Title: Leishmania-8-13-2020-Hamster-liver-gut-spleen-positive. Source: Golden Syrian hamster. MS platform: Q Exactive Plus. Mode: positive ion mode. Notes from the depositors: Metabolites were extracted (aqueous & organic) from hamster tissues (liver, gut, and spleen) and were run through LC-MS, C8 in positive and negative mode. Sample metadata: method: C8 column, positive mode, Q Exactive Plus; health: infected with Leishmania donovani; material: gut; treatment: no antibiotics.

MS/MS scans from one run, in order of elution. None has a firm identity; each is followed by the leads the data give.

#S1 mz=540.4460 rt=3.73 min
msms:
  - [540.447, 100, "C28H62NO8+ precursor"]
  - [89.060, 72]
  - [133.086, 58]
  - [495.389, 58, "C26H55O8+ (loss of C2H7N)"]
  - [177.112, 32]
  - [57.071, 26, "C4H9+"]
  - [327.201, 23, "C14H31O8+"]
  - [71.086, 21, "C5H11+"]
  - [257.247, 18, "C16H33O2+"]
  - [301.275, 15]
Interpretation: Tentatively CCCCCCCCCCCCCCOCCOCCOCCOCCOCCOCCOCCO or a related isomer (C28H58O8, [M+NH4]+). Class: Organooxygen compounds.
Candidates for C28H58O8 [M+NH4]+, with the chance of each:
  CCCCCCCCCCCCCCOCCOCCOCCOCCOCCOCCOCCO 51%
  other 49%

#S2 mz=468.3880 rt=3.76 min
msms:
  - [89.060, 100]
  - [133.086, 48]
  - [451.362, 47, "C24H51O7+ (loss of NH3)"]
  - [57.071, 40, "C4H9+"]
  - [71.086, 31, "C5H11+"]
  - [283.174, 24, "C12H27O7+"]
  - [85.102, 19, "C6H13+"]
  - [177.112, 16]
  - [257.247, 14, "C16H33O2+"]
  - [296.294, 8]
Interpretation: Tentatively Hexaethylene glycol monododecyl ether, CCCCCCCCCCCCOCCOCCOCCOCCOCCOCCO or a related isomer (C24H50O7, [M+NH4]+).
Candidates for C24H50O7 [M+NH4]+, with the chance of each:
  Hexaethylene glycol monododecyl ether, CCCCCCCCCCCCOCCOCCOCCOCCOCCOCCO 34%
  other 66%

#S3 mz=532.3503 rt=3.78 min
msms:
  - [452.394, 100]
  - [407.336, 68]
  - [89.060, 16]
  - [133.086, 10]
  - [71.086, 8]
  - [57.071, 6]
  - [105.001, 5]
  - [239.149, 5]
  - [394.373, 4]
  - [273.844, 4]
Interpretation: Losses from the precursor: SO3 to 452.394. Low-mass fragments fit 133.086 C6H13O3+, 89.060 C4H9O2+, 71.086 C5H11+, 57.071 C4H9+. Often a marker: 89.060 (polyethylene glycol unit); isomers are possible.

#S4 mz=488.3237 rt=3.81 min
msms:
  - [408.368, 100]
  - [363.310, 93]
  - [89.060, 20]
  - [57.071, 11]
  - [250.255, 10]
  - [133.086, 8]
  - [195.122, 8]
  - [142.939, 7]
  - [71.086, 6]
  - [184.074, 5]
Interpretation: Losses from the precursor: SO3 to 408.368. Low-mass fragments fit 89.060 C4H9O2+, 71.086 C5H11+, 57.071 C4H9+. Often a marker: 89.060 (polyethylene glycol unit); isomers are possible.

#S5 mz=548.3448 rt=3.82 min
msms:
  - [451.363, 100, "C24H51O7+ (loss of H3NO3S)"]
  - [89.060, 72, "C4H9O2+"]
  - [57.071, 29, "C4H9+"]
  - [133.086, 24, "C6H13O3+"]
  - [71.086, 24, "C5H11+"]
  - [468.387, 18]
  - [85.102, 15, "C6H13+"]
  - [257.248, 13, "C16H33O2+"]
  - [177.113, 9, "C8H17O4+"]
  - [283.174, 7]
Interpretation: Tentatively CCCCCCCCCCCCOCCOCCOCCOCCOCCOCCOS(=O)(=O)O or a related isomer (C24H50O10S, [M+NH4]+). Class: Organic sulfuric acids and derivatives.
Candidates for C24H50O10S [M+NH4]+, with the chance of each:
  CCCCCCCCCCCCOCCOCCOCCOCCOCCOCCOS(=O)(=O)O 56%
  other 44%

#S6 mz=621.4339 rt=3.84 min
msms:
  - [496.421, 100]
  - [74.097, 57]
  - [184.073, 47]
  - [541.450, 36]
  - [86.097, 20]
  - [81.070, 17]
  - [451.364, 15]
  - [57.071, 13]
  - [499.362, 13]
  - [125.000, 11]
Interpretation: Low-mass fragments fit 86.097 C5H12N+, 81.070 C6H9+, 74.097 C4H12N+, 57.071 C4H9+.

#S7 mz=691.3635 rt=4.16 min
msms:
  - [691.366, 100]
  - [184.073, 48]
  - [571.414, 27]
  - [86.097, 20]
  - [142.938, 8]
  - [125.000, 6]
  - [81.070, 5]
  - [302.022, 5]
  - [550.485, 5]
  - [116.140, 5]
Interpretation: Low-mass fragments fit 86.097 C5H12N+, 81.070 C6H9+.

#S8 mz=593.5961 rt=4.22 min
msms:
  - [100.112, 100, "C6H14N+"]
  - [593.598, 60, "C38H77N2O2+ precursor"]
  - [355.367, 36, "C22H47N2O+"]
  - [117.139, 19, "C6H17N2+"]
  - [338.341, 12, "C22H44NO+"]
  - [55.055, 10, "C4H7+"]
  - [71.086, 8, "C5H11+"]
  - [57.071, 6, "C4H9+"]
  - [83.086, 5, "C6H11+"]
  - [69.070, 4]
Interpretation: Tentatively N-[6-(hexadecanoylamino)hexyl]hexadecanamide, CCCCCCCCCCCCCCCC(=O)NCCCCCCNC(=O)CCCCCCCCCCCCCCC or a related isomer (C38H76N2O2, [M+H]+). Class: Fatty Acyls.
Candidates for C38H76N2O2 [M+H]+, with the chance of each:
  N-[6-(hexadecanoylamino)hexyl]hexadecanamide, CCCCCCCCCCCCCCCC(=O)NCCCCCCNC(=O)CCCCCCCCCCCCCCC 54%
  N-[5-(hexadecanoylamino)-3-methylpentyl]hexadecanamide, CCCCCCCCCCCCCCCC(=O)NCCC(C)CCNC(=O)CCCCCCCCCCCCCCC 3%
  other 43%

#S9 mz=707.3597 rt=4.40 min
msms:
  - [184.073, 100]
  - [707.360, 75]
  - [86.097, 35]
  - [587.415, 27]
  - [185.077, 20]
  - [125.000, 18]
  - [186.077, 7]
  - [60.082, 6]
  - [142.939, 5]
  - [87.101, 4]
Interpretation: Low-mass fragments fit 86.097 C5H12N+, 60.082 C3H10N+.

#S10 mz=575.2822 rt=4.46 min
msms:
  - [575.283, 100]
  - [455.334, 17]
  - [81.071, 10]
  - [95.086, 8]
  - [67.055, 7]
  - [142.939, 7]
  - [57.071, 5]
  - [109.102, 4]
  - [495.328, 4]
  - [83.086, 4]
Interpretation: Losses from the precursor: SO3 to 495.328. Low-mass fragments fit 109.102 C8H13+, 95.086 C7H11+, 83.086 C6H11+, 81.071 C6H9+, 67.055 C5H7+, 57.071 C4H9+.

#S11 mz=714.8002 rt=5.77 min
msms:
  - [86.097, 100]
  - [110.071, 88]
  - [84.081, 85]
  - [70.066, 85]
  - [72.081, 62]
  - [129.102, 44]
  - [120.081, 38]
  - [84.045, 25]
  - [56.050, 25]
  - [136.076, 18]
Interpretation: Low-mass fragments fit 136.076 C8H10NO+, 120.081 C8H10N+, 110.071 C5H8N3+, 86.097 C5H12N+, 84.081 C5H10N+, 84.045 C4H6NO+, 72.081 C4H10N+, 70.066 C4H8N+, 56.050 C3H6N+. Often a marker: 136.076 (tyrosine immonium), 120.081 (phenylalanine immonium), 110.071 (histidine immonium); isomers are possible.

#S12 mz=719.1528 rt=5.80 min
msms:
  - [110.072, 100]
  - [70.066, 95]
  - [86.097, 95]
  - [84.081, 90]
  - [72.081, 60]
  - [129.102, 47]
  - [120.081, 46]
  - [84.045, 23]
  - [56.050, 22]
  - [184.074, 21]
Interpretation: Low-mass fragments fit 120.081 C8H10N+, 110.072 C5H8N3+, 86.097 C5H12N+, 84.081 C5H10N+, 84.045 C4H6NO+, 72.081 C4H10N+, 70.066 C4H8N+, 56.050 C3H6N+. Often a marker: 120.081 (phenylalanine immonium), 110.072 (histidine immonium), 84.081 (lysine or pipecolate immonium); isomers are possible.

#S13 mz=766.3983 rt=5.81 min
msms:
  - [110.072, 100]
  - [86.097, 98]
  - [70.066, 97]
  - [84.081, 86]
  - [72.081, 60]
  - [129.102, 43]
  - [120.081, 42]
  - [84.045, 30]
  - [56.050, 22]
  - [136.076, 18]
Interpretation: Low-mass fragments fit 136.076 C8H10NO+, 120.081 C8H10N+, 110.072 C5H8N3+, 86.097 C5H12N+, 84.081 C5H10N+, 84.045 C4H6NO+, 72.081 C4H10N+, 70.066 C4H8N+, 56.050 C3H6N+. Often a marker: 136.076 (tyrosine immonium), 120.081 (phenylalanine immonium), 110.072 (histidine immonium); isomers are possible.

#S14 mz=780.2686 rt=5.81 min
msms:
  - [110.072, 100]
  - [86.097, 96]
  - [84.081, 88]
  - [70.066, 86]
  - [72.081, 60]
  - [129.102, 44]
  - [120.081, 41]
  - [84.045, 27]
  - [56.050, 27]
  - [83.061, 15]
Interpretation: Low-mass fragments fit 120.081 C8H10N+, 110.072 C5H8N3+, 86.097 C5H12N+, 84.081 C5H10N+, 84.045 C4H6NO+, 83.061 C4H7N2+, 72.081 C4H10N+, 70.066 C4H8N+, 56.050 C3H6N+. Often a marker: 120.081 (phenylalanine immonium), 110.072 (histidine immonium), 84.081 (lysine or pipecolate immonium); isomers are possible.

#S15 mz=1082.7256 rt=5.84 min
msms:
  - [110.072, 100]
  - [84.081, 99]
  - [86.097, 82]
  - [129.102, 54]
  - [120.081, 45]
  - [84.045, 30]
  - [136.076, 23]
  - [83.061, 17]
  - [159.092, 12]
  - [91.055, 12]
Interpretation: Low-mass fragments fit 159.092 C10H11N2+, 120.081 C8H10N+, 110.072 C5H8N3+, 91.055 C7H7+, 86.097 C5H12N+, 84.081 C5H10N+, 84.045 C4H6NO+, 83.061 C4H7N2+. Often a marker: 120.081 (phenylalanine immonium), 110.072 (histidine immonium), 84.081 (lysine or pipecolate immonium); isomers are possible.

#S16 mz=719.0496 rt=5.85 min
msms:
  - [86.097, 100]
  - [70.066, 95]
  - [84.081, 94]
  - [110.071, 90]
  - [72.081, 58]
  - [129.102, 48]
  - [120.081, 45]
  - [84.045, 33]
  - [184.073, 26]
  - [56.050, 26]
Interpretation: Low-mass fragments fit 120.081 C8H10N+, 110.071 C5H8N3+, 86.097 C5H12N+, 84.081 C5H10N+, 84.045 C4H6NO+, 72.081 C4H10N+, 70.066 C4H8N+, 56.050 C3H6N+. Often a marker: 120.081 (phenylalanine immonium), 110.071 (histidine immonium), 84.081 (lysine or pipecolate immonium); isomers are possible.

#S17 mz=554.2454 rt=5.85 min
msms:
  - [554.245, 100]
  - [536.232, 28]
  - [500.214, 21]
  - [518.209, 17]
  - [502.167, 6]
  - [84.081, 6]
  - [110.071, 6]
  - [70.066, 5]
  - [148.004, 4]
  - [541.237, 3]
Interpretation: Low-mass fragments fit 110.071 C5H8N3+, 84.081 C5H10N+, 70.066 C4H8N+. Often a marker: 110.071 (histidine immonium), 84.081 (lysine or pipecolate immonium), 70.066 (proline immonium); isomers are possible.

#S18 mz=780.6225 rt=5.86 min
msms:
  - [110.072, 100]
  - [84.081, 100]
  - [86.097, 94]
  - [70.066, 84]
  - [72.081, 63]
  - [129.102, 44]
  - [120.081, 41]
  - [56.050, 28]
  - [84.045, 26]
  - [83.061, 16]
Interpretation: Low-mass fragments fit 120.081 C8H10N+, 110.072 C5H8N3+, 86.097 C5H12N+, 84.081 C5H10N+, 84.045 C4H6NO+, 83.061 C4H7N2+, 72.081 C4H10N+, 70.066 C4H8N+, 56.050 C3H6N+. Often a marker: 120.081 (phenylalanine immonium), 110.072 (histidine immonium), 84.081 (lysine or pipecolate immonium); isomers are possible.

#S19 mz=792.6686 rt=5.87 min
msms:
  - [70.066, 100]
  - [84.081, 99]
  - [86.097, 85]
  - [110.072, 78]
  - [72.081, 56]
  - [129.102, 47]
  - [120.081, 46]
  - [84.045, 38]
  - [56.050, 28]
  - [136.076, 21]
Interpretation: Low-mass fragments fit 136.076 C8H10NO+, 120.081 C8H10N+, 110.072 C5H8N3+, 86.097 C5H12N+, 84.081 C5H10N+, 84.045 C4H6NO+, 72.081 C4H10N+, 70.066 C4H8N+, 56.050 C3H6N+. Often a marker: 136.076 (tyrosine immonium), 120.081 (phenylalanine immonium), 110.072 (histidine immonium); isomers are possible.

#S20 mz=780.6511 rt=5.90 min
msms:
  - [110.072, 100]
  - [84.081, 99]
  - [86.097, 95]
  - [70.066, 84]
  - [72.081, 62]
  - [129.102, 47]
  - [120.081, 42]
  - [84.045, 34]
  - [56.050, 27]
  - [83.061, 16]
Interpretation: Low-mass fragments fit 120.081 C8H10N+, 110.072 C5H8N3+, 86.097 C5H12N+, 84.081 C5H10N+, 84.045 C4H6NO+, 83.061 C4H7N2+, 72.081 C4H10N+, 70.066 C4H8N+, 56.050 C3H6N+. Often a marker: 120.081 (phenylalanine immonium), 110.072 (histidine immonium), 86.097 (leucine or isoleucine immonium); isomers are possible.

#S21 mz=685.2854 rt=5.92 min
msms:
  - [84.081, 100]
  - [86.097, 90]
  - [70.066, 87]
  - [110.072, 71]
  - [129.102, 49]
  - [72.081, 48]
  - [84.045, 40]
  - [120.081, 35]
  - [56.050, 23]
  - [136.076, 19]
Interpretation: Low-mass fragments fit 120.081 C8H10N+, 110.072 C5H8N3+, 86.097 C5H12N+, 84.081 C5H10N+, 84.045 C4H6NO+, 72.081 C4H10N+, 70.066 C4H8N+, 56.050 C3H6N+. Often a marker: 120.081 (phenylalanine immonium), 110.072 (histidine immonium), 84.081 (lysine or pipecolate immonium); isomers are possible.

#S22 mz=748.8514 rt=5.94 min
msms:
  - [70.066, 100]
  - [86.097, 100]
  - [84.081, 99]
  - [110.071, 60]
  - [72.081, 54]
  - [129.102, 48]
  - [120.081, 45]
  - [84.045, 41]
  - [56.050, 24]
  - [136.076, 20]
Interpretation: Low-mass fragments fit 120.081 C8H10N+, 110.071 C5H8N3+, 86.097 C5H12N+, 84.081 C5H10N+, 84.045 C4H6NO+, 72.081 C4H10N+, 70.066 C4H8N+, 56.050 C3H6N+. Often a marker: 120.081 (phenylalanine immonium), 110.071 (histidine immonium), 84.081 (lysine or pipecolate immonium); isomers are possible.

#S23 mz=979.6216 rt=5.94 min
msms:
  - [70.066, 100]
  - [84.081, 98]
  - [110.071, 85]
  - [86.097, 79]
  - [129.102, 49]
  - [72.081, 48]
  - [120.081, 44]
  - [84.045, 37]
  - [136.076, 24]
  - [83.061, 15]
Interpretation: Low-mass fragments fit 120.081 C8H10N+, 110.071 C5H8N3+, 86.097 C5H12N+, 84.081 C5H10N+, 84.045 C4H6NO+, 83.061 C4H7N2+, 72.081 C4H10N+, 70.066 C4H8N+. Often a marker: 120.081 (phenylalanine immonium), 110.071 (histidine immonium), 84.081 (lysine or pipecolate immonium); isomers are possible.

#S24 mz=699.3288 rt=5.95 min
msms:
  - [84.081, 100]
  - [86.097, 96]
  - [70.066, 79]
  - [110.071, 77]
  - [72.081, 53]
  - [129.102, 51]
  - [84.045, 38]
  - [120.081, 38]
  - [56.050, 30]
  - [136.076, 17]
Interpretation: Low-mass fragments fit 120.081 C8H10N+, 110.071 C5H8N3+, 86.097 C5H12N+, 84.081 C5H10N+, 84.045 C4H6NO+, 72.081 C4H10N+, 70.066 C4H8N+, 56.050 C3H6N+. Often a marker: 120.081 (phenylalanine immonium), 110.071 (histidine immonium), 86.097 (leucine or isoleucine immonium); isomers are possible.

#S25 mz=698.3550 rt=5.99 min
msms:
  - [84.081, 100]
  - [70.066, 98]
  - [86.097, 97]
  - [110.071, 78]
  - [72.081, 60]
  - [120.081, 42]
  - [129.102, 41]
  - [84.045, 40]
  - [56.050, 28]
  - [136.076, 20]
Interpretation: Low-mass fragments fit 120.081 C8H10N+, 110.071 C5H8N3+, 86.097 C5H12N+, 84.081 C5H10N+, 84.045 C4H6NO+, 72.081 C4H10N+, 70.066 C4H8N+, 56.050 C3H6N+. Often a marker: 120.081 (phenylalanine immonium), 110.071 (histidine immonium), 86.097 (leucine or isoleucine immonium); isomers are possible.

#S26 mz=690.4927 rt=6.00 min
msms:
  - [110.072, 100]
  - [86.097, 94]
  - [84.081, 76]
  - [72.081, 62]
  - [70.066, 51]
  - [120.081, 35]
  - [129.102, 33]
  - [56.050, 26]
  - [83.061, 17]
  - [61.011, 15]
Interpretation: Low-mass fragments fit 120.081 C8H10N+, 110.072 C5H8N3+, 86.097 C5H12N+, 84.081 C5H10N+, 83.061 C4H7N2+, 72.081 C4H10N+, 70.066 C4H8N+, 56.050 C3H6N+. Often a marker: 120.081 (phenylalanine immonium), 110.072 (histidine immonium), 86.097 (leucine or isoleucine immonium); isomers are possible.

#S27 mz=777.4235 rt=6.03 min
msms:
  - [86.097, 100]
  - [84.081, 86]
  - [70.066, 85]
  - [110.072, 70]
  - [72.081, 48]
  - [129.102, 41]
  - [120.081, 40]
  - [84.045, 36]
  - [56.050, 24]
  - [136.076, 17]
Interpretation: Low-mass fragments fit 120.081 C8H10N+, 110.072 C5H8N3+, 86.097 C5H12N+, 84.081 C5H10N+, 84.045 C4H6NO+, 72.081 C4H10N+, 70.066 C4H8N+, 56.050 C3H6N+. Often a marker: 120.081 (phenylalanine immonium), 110.072 (histidine immonium), 86.097 (leucine or isoleucine immonium); isomers are possible.

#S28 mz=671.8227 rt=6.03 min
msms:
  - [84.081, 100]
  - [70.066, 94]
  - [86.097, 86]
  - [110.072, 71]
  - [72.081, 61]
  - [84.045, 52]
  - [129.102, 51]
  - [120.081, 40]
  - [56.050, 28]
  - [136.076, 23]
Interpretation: Low-mass fragments fit 120.081 C8H10N+, 110.072 C5H8N3+, 86.097 C5H12N+, 84.081 C5H10N+, 84.045 C4H6NO+, 72.081 C4H10N+, 70.066 C4H8N+, 56.050 C3H6N+. Often a marker: 120.081 (phenylalanine immonium), 110.072 (histidine immonium), 86.097 (leucine or isoleucine immonium); isomers are possible.

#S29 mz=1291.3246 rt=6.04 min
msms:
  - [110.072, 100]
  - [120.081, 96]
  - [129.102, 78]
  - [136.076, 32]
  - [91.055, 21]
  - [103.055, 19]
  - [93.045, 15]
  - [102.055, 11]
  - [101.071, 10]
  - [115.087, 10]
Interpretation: Low-mass fragments fit 120.081 C8H10N+, 115.087 C5H11N2O+, 110.072 C5H8N3+, 103.055 C8H7+, 102.055 C4H8NO2+, 101.071 C4H9N2O+, 93.045 C5H5N2+, 91.055 C7H7+. Often a marker: 120.081 (phenylalanine immonium), 110.072 (histidine immonium), 91.055 (benzyl or tropylium); isomers are possible.

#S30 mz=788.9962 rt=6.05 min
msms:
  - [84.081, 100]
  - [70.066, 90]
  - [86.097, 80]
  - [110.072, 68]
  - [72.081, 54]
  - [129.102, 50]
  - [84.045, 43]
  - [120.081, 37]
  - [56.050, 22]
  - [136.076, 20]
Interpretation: Low-mass fragments fit 120.081 C8H10N+, 110.072 C5H8N3+, 86.097 C5H12N+, 84.081 C5H10N+, 84.045 C4H6NO+, 72.081 C4H10N+, 70.066 C4H8N+, 56.050 C3H6N+. Often a marker: 120.081 (phenylalanine immonium), 110.072 (histidine immonium), 84.081 (lysine or pipecolate immonium); isomers are possible.
